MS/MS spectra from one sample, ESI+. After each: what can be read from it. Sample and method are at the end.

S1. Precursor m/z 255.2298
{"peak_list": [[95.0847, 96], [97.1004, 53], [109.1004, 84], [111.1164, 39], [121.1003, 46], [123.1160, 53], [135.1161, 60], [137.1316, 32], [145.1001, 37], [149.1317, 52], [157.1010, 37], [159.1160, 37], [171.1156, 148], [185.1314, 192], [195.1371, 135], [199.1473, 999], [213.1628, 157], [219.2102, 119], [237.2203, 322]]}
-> Neutral losses: H2O to 237.2203, 2 H2O to 219.2102. Low-mass fragments fit 123.1160 C9H15+, 109.1004 C8H13+, 97.1004 C7H13+, 95.0847 C7H11+. No formula scored well. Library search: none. Elutes at 19.9 min.

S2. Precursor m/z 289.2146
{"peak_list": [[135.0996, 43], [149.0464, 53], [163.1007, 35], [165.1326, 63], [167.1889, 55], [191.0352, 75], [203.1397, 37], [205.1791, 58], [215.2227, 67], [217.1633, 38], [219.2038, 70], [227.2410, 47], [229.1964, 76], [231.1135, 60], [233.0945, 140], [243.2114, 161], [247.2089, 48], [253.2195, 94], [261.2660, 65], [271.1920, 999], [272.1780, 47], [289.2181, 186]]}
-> Composition C19H29O2+; not identified further. A better scan would help confirm this. Some main peaks are unassigned, so the spectrum may be mixed. Elutes at 15.0 min.

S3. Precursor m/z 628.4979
{"peak_list": [[95.0850, 42, "C7H11+"], [97.1005, 59, "C7H13+"], [117.0905, 64, "C6H13O2+"], [124.1114, 39], [133.0853, 556, "C6H13O3+"], [140.1429, 52], [177.1113, 123, "C8H17O4+"], [283.2610, 52, "C18H35O2+"], [284.2657, 44], [285.2675, 40], [460.4102, 887], [473.3876, 82], [498.3402, 30], [515.3632, 38], [516.3478, 46], [583.5140, 999], [610.4596, 42]]}
-> Ion formula probably C32H70NO10+. Confidence 0.50. Elutes at 23.1 min.
Chance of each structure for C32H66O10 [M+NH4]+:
CCCCCCCCCCCCCCOCCOCCOCCOCCOCCOCCOCCOCCOCCO 48%
other 52%

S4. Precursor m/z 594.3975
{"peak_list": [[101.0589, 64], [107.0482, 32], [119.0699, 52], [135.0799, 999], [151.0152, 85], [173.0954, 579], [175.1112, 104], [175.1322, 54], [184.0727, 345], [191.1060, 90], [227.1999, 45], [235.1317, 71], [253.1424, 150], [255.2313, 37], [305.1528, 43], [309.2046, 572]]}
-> Formula candidates: C33H56NO8+ 0.61. Under C33H56NO8+: peaks explained: 309.2046 C18H29O4+, 305.1528 C21H21O2+, 253.1424 C14H21O4+, 235.1317 C14H19O3+, 227.1999 C14H27O2+, 191.1060 C12H15O2+, 175.1322 C9H19O3+, 175.1112 C12H15O+, 173.0954 C12H13O+, 135.0799 C9H11O+, 119.0699 C5H11O3+, 101.0589 C5H9O2+. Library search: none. Elutes at 15.8 min.

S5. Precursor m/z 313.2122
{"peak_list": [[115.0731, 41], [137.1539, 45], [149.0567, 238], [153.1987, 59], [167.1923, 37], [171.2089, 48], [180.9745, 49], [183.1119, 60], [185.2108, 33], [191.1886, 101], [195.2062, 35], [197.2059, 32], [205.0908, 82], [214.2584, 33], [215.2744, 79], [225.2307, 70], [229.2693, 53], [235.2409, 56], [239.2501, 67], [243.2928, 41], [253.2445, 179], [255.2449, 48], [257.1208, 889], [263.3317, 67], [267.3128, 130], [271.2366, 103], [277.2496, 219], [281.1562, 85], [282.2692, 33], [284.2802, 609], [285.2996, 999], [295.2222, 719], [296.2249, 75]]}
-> Ion formula probably C19H30NaO2+. Another ion of the same compound would help confirm this. Elutes at 16.3 min.

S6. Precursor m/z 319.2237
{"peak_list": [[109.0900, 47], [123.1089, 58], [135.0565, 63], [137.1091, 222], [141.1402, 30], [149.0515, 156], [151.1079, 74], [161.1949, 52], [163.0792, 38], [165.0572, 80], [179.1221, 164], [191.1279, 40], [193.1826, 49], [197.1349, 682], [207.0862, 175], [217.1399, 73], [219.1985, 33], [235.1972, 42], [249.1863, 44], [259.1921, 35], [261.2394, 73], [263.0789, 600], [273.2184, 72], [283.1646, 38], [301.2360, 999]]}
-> Ion formula probably C20H31O3+. A better scan would help confirm this. Some main peaks are unassigned, so the spectrum may be mixed. Elutes at 14.7 min.

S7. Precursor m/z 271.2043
{"peak_list": [[93.0690, 10, "C7H9+"], [95.0848, 8], [107.0850, 9], [109.1005, 23, "C8H13+"], [119.0850, 8], [121.0281, 25], [121.0642, 166, "C8H9O+"], [133.0851, 19], [145.1007, 30, "C11H13+"], [147.0800, 24, "C10H11O+"], [147.1159, 9], [149.0592, 224], [149.0970, 9], [159.1163, 10, "C12H15+"], [161.0956, 23, "C11H13O+"], [163.1113, 20, "C11H15O+"], [165.0904, 49], [169.1007, 9, "C13H13+"], [187.1110, 36, "C13H15O+ (loss of C6H12)"], [187.1480, 11, "C14H19+ (loss of C5H8O)"], [191.1416, 9, "C13H19O+ (loss of C6H8)"], [197.1318, 21, "C15H17+ (loss of C4H10O)"], [201.1263, 15, "C14H17O+ (loss of C5H10)"], [201.1632, 12, "C15H21+ (loss of C4H6O)"], [211.1470, 14, "C16H19+ (loss of C3H8O)"], [213.1632, 12, "C16H21+ (loss of C3H6O)"], [215.1423, 73, "C15H19O+ (loss of C4H8)"], [227.1785, 14, "C17H23+ (loss of C2H4O)"], [229.1578, 21, "C16H21O+ (loss of C3H6)"], [243.1010, 14], [243.1737, 29, "C17H23O+ (loss of C2H4)"], [243.2096, 34, "C18H27+ (loss of CO)"], [253.1566, 12], [253.1939, 68, "C19H25+ (loss of H2O)"], [256.1808, 11], [271.2045, 999, "precursor"]]}
-> Composition C19H27O+; not identified further. Confidence 1.00. Elutes at 10.4 min.

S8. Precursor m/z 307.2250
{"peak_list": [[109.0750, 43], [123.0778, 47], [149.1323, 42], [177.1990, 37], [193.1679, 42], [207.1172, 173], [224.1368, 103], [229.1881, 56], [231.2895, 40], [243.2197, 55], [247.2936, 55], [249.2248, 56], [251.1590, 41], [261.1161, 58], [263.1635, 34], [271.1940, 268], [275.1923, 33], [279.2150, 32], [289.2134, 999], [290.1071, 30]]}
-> Composition C19H31O3+; not identified further. Elutes at 9.8 min.

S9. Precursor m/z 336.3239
{"peak_list": [[93.0692, 73, "C7H9+"], [95.0848, 492, "C7H11+"], [97.1005, 289, "C7H13+"], [100.0750, 88, "C5H10NO+"], [107.0850, 112, "C8H11+"], [109.1006, 465, "C8H13+"], [111.0796, 84, "C7H11O+"], [111.1162, 174, "C8H15+"], [114.0906, 172, "C6H12NO+"], [119.0852, 122, "C9H11+"], [121.1005, 244, "C9H13+"], [123.1163, 353, "C9H15+"], [125.0956, 69, "C8H13O+"], [128.1066, 143, "C7H14NO+"], [133.1009, 170, "C10H13+"], [135.1165, 208, "C10H15+"], [137.0954, 72, "C9H13O+"], [137.1319, 153, "C10H17+"], [142.1214, 100, "C8H16NO+"], [147.1162, 173, "C11H15+"], [149.1317, 205, "C11H17+"], [151.1109, 70, "C10H15O+"], [151.1474, 86, "C11H19+"], [156.1376, 102, "C9H18NO+"], [161.1319, 160, "C12H17+"], [163.1471, 130, "C12H19+"], [165.1628, 67, "C12H21+"], [170.1528, 77, "C10H20NO+"], [175.1476, 149, "C13H19+"], [189.1628, 98], [205.1937, 93, "C15H25+"], [219.2104, 84, "C16H27+"], [221.2269, 78], [301.2873, 701, "C22H37+ (loss of H2O + NH3)"], [319.2978, 999, "C22H39O+ (loss of NH3)"], [336.3240, 544, "precursor"]]}
-> A weak lead: FA 22:2 amide, C22H41NO, [M+H]+. Confidence 0.80. Elutes at 14.0 min.

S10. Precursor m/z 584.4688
{"peak_list": [[97.1005, 55, "C7H13+"], [111.1162, 48, "C8H15+"], [117.0904, 79, "C6H13O2+"], [123.1163, 34], [133.0853, 999, "C6H13O3+"], [177.1113, 288, "C8H17O4+"], [216.1220, 52, "C10H18NO4+"], [339.0265, 42], [395.0894, 48], [396.0923, 32], [472.1257, 38], [527.1837, 63], [528.1860, 214]]}
-> Likely CCCCCCCCCCCCCCOCCOCCOCCOCCOCCOCCOCCOCCO or a close isomer (C30H62O9, [M+NH4]+). Confidence 0.71. Elutes at 23.3 min.
Chance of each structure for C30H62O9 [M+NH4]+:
CCCCCCCCCCCCCCOCCOCCOCCOCCOCCOCCOCCOCCO 71%
other 29%

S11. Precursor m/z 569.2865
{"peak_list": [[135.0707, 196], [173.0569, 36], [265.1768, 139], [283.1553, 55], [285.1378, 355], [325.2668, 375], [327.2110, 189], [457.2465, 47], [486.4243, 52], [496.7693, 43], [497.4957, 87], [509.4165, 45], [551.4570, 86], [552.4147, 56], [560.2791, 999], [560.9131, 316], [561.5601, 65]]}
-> Ion formula probably C36H41O6+. A better scan would help confirm this. Some main peaks are unassigned, so the spectrum may be mixed. Elutes at 13.0 min.

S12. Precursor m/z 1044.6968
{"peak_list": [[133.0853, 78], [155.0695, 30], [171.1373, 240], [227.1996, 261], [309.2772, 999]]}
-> Low-mass fragments fit 171.1373 C10H19O2+, 133.0853 C6H13O3+. No formula scored well. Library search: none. Elutes at 22.2 min.

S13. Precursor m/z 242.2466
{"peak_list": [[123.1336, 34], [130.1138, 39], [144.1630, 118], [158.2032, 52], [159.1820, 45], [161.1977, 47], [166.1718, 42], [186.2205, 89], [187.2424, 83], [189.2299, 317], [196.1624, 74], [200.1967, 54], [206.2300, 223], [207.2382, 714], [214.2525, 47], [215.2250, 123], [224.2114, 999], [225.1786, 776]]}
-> Ion formula probably C15H32NO+. Some main peaks are unassigned, so the spectrum may be mixed. Elutes at 16.9 min.

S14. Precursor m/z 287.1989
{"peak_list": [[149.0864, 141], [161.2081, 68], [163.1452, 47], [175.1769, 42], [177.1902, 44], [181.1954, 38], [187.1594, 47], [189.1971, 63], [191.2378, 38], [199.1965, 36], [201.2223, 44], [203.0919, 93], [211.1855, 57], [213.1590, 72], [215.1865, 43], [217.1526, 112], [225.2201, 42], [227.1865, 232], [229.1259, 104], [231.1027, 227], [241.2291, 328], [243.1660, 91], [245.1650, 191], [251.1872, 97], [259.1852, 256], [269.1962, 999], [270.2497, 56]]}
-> Composition C19H27O2+; not identified further. A better scan would help confirm this. Some main peaks are unassigned, so the spectrum may be mixed. Elutes at 12.4 min.

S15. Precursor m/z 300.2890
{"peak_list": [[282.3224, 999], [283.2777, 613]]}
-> Ion formula probably C18H38NO2+. Some main peaks are unassigned, so the spectrum may be mixed. Elutes at 20.5 min.

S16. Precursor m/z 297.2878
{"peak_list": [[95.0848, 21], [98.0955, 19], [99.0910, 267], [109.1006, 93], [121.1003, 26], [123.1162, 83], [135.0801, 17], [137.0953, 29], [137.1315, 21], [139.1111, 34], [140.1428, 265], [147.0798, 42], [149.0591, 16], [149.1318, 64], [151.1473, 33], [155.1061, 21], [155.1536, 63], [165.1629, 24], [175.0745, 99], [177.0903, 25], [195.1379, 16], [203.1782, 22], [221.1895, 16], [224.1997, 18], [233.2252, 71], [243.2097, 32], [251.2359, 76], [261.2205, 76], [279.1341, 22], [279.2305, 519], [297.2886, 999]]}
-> Low-mass fragments fit 155.1536 C9H19N2+, 151.1473 C11H19+, 140.1428 C9H18N+, 139.1111 C9H15O+, 123.1162 C9H15+, 109.1006 C8H13+, 99.0910 C5H11N2+. No formula scored well. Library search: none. Elutes at 9.9 min.

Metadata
Species: Homo sapiens
MS platform: LTQ Orbitrap Velos
Preparation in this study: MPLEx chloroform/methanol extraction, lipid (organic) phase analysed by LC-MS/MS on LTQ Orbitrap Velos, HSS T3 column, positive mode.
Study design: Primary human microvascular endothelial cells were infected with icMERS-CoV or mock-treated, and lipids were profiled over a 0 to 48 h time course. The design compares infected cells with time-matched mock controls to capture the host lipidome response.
Treatment: mock infection
Material: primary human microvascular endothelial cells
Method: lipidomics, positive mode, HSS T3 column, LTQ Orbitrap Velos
Time: 12 h
Extract: MPLEx chloroform phase (lipids)
Dataset: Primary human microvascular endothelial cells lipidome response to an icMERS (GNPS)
Tags: omics, lipidomics, MERS-CoV
Accession: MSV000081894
